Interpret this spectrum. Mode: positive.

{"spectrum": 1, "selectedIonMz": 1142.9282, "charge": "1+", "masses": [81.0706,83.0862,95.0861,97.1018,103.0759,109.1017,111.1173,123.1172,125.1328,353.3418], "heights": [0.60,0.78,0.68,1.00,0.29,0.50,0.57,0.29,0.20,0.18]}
Fragments with one fitting formula: 97.1018 C7H13+, 95.0861 C7H11+, 83.0862 C6H11+. Elutes at 13.2 min.

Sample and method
Source: Mus musculus
MS platform: Q Exactive
Preparation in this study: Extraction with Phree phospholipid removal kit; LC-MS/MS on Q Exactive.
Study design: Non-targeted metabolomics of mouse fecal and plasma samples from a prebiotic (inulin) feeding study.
Sample: material: plasma; extract: Phree phospholipid removal kit; treatment: inulin prebiotic
Title: Plasma and Fecal Samples
Keywords: metabolomics, plasma
